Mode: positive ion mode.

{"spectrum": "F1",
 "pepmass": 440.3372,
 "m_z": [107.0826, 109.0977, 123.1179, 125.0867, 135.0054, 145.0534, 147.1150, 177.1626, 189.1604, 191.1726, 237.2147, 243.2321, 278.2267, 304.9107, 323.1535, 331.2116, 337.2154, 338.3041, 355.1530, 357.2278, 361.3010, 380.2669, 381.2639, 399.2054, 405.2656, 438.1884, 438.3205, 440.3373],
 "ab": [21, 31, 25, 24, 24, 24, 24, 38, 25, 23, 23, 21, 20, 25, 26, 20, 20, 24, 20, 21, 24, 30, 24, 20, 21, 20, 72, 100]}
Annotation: Precursor loses C3H9N to 381.2639. By mass alone: 123.1179 C9H15+. Elutes at 343 s.

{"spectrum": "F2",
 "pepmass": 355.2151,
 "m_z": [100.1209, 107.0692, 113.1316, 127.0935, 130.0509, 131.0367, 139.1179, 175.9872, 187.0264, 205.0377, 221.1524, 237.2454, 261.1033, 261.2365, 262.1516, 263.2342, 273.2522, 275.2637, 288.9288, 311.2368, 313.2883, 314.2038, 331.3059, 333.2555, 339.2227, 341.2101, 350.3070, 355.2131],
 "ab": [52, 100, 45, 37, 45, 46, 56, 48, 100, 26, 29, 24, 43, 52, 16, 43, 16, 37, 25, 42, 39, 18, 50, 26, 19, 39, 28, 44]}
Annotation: By mass alone: 113.1316 C8H17+, 107.0692 C4H11O3+. Elutes at 347 s.

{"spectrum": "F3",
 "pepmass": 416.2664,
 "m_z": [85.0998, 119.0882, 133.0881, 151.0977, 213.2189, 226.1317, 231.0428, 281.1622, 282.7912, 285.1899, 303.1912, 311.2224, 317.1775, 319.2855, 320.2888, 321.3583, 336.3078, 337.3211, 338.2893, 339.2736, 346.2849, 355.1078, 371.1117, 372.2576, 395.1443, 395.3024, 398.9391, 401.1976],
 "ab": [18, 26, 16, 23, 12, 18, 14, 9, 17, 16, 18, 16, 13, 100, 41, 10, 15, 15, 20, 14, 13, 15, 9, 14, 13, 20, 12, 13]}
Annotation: Precursor loses SO3 to 336.3078. By mass alone: 85.0998 C6H13+. Elutes at 352 s.

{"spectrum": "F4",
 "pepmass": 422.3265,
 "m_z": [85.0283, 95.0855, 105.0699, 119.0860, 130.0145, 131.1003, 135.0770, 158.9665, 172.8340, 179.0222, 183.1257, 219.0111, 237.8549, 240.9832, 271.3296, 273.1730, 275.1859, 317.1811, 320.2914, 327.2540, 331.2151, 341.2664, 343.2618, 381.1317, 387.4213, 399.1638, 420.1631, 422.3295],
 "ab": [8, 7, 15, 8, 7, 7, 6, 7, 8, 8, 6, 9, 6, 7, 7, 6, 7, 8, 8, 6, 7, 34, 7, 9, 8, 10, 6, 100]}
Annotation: By mass alone: 119.0860 C9H11+, 105.0699 C8H9+, 95.0855 C7H11+, 85.0283 C4H5O2+. Ranked ion formulas (unconfirmed): C25H44NO4+ 0.39. Elutes at 354 s.

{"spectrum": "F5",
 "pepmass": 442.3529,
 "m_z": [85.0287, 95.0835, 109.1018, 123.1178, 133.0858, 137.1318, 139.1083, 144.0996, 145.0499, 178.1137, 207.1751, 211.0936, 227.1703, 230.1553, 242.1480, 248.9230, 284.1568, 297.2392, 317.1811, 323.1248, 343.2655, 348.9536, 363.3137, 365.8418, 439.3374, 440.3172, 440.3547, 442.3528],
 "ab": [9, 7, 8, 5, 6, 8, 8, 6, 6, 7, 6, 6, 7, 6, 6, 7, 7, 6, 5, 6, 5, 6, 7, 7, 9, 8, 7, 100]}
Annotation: Tentative composition C25H48NO5+. Elutes at 354 s.

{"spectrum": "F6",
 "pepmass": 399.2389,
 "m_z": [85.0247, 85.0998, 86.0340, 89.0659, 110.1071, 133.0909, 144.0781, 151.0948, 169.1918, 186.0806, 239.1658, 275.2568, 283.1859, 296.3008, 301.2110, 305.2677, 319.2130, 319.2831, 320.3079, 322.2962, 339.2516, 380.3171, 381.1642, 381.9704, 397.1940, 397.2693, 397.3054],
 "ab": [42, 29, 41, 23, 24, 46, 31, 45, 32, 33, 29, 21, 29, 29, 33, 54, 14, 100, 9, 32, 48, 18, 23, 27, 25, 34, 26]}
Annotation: Precursor loses SO3 to 319.2831. By mass alone: 85.0998 C6H13+. Elutes at 354 s.

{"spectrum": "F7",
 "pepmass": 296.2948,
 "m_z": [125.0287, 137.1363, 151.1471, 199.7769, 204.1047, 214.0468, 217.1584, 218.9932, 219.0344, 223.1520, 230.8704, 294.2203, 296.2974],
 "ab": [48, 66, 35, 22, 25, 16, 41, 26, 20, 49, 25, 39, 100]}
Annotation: Tentative composition C19H38NO+. A better scan would help confirm this. Some main peaks are unassigned, so the spectrum may be mixed. Elutes at 361 s.

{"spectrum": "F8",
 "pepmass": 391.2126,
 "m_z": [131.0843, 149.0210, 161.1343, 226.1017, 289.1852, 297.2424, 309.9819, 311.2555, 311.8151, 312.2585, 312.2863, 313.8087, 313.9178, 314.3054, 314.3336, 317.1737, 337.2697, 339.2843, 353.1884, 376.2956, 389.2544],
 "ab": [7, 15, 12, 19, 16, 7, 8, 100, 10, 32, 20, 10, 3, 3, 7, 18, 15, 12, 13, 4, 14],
 "annotation": ["", "", "C9H21S+", "", "C15H29O3S+ (C2H7NaO3 lost)", "C16H34NaO3+ (CH2O3S lost)", "", "C17H36NaO3+ (SO3 lost)", "", "", "", "", "", "", "", "C14H30NaO4S+ (C3H6O2 lost)", "", "", "", "", ""]}
Annotation: Tentative composition C17H36NaO6S+. A better scan would help confirm this. (p = 0.70). Elutes at 362 s.
Possible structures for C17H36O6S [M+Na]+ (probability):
  2-(2-tridecoxyethoxy)ethyl hydrogen sulfate, CCCCCCCCCCCCCOCCOCCOS(=O)(=O)O 0.26
  none of these 0.74

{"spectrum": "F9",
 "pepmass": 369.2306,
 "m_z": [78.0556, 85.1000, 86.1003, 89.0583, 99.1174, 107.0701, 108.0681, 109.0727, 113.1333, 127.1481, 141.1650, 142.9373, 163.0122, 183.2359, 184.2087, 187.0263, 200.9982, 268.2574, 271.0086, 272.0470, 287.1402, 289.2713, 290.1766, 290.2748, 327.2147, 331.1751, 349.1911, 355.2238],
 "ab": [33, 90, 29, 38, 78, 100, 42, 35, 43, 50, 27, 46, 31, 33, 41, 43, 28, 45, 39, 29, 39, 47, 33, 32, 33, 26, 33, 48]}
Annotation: Precursor loses SO3 to 289.2713. By mass alone: 141.1650 C10H21+, 127.1481 C9H19+, 113.1333 C8H17+, 107.0701 C4H11O3+, 99.1174 C7H15+, 89.0583 C4H9O2+, 85.1000 C6H13+, 78.0556 C2H8NO2+. Commonly read as 89.0583 (polyethylene glycol unit), though other structures fit. Elutes at 363 s.

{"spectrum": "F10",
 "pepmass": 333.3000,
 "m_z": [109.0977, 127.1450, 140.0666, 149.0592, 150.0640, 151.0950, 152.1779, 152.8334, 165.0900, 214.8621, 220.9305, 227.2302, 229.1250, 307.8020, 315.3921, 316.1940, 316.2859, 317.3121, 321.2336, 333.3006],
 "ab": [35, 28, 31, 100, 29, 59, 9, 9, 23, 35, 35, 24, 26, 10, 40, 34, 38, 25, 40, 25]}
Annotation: Tentative composition C19H41O4+. A better scan would help confirm this. Some main peaks are unassigned, so the spectrum may be mixed. Elutes at 374 s.

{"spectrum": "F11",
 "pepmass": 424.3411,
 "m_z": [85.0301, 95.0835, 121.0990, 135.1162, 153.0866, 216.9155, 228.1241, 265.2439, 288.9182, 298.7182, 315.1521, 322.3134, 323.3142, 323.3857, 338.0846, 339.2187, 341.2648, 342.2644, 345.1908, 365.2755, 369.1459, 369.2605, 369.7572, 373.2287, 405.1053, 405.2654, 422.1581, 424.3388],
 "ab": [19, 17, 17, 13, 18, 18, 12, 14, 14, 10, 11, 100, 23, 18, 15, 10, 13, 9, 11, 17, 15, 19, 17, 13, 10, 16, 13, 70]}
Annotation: Tentative composition C23H47NNaO4+. Another ion of the same compound would help confirm this. Some main peaks are unassigned, so the spectrum may be mixed. Elutes at 374 s.

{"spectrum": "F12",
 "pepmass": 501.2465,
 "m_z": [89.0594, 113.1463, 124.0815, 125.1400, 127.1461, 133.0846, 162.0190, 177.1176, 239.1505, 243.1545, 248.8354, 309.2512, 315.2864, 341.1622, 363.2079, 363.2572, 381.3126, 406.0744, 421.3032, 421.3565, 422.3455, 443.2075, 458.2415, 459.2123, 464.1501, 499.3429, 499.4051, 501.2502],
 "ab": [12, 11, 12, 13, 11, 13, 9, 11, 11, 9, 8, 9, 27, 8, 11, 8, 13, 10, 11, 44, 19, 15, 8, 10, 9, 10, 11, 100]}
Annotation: Precursor loses HNCO to 458.2415. By mass alone: 89.0594 C4H9O2+. Commonly read as 89.0594 (polyethylene glycol unit), though other structures fit. Elutes at 376 s.

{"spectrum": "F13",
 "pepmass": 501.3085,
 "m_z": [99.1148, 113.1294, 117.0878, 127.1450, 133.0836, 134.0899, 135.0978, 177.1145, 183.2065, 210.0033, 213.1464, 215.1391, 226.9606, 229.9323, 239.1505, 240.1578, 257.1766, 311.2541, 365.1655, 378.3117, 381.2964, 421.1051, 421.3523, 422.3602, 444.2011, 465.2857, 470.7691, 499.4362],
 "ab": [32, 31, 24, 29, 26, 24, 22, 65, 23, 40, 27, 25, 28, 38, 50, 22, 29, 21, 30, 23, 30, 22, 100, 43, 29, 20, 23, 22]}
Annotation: Tentative composition C23H49O9S+. A better scan would help confirm this. Elutes at 378 s.

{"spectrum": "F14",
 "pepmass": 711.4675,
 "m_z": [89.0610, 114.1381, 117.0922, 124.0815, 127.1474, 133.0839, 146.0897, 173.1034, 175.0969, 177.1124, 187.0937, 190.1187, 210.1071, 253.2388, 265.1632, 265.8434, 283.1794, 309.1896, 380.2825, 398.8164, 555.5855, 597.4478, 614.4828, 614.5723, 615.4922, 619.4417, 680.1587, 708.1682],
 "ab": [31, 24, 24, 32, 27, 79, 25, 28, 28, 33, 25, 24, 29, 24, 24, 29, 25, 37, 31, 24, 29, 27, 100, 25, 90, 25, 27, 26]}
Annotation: By mass alone: 127.1474 C9H19+, 117.0922 C6H13O2+, 89.0610 C4H9O2+. Commonly read as 89.0610 (polyethylene glycol unit), though other structures fit. Elutes at 385 s.

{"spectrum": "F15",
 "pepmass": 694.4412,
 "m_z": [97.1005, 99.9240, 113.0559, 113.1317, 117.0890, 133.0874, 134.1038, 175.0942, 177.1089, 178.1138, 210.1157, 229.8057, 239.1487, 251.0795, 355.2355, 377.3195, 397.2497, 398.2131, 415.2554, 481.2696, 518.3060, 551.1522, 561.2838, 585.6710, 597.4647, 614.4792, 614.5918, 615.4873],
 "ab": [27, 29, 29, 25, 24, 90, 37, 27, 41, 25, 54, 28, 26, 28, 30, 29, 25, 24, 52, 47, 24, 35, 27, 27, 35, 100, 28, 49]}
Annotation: By mass alone: 113.1317 C8H17+, 97.1005 C7H13+. Elutes at 386 s.

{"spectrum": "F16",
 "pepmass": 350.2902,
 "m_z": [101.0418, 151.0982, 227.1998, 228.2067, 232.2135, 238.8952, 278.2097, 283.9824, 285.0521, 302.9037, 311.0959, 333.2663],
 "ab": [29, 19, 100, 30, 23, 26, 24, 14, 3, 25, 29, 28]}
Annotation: Tentative composition C18H40NO5+. Another ion of the same compound would help confirm this. Some main peaks are unassigned, so the spectrum may be mixed. Elutes at 395 s.

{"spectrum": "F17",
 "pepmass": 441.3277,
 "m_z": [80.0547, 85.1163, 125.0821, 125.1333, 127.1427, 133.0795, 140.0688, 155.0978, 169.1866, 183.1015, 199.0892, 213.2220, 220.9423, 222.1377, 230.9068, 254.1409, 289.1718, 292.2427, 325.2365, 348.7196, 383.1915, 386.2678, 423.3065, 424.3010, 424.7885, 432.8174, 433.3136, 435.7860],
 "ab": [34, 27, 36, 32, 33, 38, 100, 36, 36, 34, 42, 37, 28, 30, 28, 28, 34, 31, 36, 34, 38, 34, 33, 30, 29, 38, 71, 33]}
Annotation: Precursor loses NH3 to 424.3010. By mass alone: 125.1333 C9H17+. Elutes at 405 s.

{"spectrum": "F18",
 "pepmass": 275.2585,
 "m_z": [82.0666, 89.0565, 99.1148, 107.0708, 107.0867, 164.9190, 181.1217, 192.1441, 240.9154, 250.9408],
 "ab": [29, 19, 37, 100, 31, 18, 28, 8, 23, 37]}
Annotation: [M+H]+ of C16H34O3; a weak lead is 2-(2-dodecoxyethoxy)ethanol, CCCCCCCCCCCCOCCOCCO or something close to it. Some main peaks are unassigned, so the spectrum may be mixed. Elutes at 417 s.

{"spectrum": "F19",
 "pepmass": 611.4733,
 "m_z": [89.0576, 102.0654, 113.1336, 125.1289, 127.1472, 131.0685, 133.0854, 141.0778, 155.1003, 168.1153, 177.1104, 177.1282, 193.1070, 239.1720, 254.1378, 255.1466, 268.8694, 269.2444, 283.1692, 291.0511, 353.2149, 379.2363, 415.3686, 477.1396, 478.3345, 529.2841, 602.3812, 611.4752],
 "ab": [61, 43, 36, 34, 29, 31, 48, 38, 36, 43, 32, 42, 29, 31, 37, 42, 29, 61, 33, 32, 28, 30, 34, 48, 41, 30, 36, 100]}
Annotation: Tentative composition C32H67O10+. A better scan would help confirm this. Some main peaks are unassigned, so the spectrum may be mixed. Elutes at 453 s.

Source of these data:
Organism or sample type: Homo sapiens
Mass spectrometer: maXis
Study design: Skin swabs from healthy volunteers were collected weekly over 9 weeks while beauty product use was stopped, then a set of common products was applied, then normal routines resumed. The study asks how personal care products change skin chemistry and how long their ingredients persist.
Material: skin swab, Armpit
Time: week 0.5
Treatment: personal products before study
Method: C18 positive ESI, maXis Q-TOF
Clinical group: healthy
Project: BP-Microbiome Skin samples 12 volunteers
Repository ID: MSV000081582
